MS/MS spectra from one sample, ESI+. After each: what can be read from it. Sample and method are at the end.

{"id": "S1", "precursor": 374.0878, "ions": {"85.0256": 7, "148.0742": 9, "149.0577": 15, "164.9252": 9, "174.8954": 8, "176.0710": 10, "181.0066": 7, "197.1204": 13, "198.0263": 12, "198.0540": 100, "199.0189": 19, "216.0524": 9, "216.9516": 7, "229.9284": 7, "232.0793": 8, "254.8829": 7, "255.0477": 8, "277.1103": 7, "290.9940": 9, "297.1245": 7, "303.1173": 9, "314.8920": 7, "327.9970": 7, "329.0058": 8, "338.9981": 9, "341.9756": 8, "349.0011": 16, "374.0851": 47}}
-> Losses from the precursor: C6H8O6 to 198.0540. C16H17NNaO8+; most likely C16H17NO8 as [M+Na]+. No structure assigned. A better scan would help confirm this. (p = 0.78). It comes off at 2.5 min.

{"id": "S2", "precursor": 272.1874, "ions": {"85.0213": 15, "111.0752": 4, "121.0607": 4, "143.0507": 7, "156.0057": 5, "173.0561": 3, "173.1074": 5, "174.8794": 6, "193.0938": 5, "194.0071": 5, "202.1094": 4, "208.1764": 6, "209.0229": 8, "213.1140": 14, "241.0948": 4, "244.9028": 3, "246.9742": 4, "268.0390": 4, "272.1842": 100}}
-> Losses from the precursor: C3H9N to 213.1140. The ion is C14H26NO4+. A better scan would help confirm this. It comes off at 2.6 min.

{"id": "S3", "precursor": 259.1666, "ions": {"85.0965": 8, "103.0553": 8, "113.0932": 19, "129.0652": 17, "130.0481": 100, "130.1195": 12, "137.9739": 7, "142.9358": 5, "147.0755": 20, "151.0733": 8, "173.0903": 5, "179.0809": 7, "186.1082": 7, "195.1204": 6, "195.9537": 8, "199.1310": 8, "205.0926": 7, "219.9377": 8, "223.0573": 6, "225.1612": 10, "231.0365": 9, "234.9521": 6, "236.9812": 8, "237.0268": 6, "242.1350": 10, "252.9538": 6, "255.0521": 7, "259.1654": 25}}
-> Likely Gln-C7:0, CCCCCCC(=O)NC(CCC(N)=O)C(=O)O or a close isomer (C12H22N2O4, [M+H]+). Likely class: Carboxylic acids and derivatives. (p = 0.76). It comes off at 2.7 min.
Ranked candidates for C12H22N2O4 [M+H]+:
- 47% Gln-C7:0, CCCCCCC(=O)NC(CCC(N)=O)C(=O)O
- 8% 4-methylhexanoylglutamine, CCC(C)CCC(=O)NC(CCC(N)=O)C(=O)O
- 45% something else

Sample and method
Organism: Homo sapiens
Mass spectrometer: maXis
Study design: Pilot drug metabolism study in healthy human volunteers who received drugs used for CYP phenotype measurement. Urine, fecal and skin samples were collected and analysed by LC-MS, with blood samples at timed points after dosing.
Clinical group: healthy
Material: urine
Project: DrugMetabolism
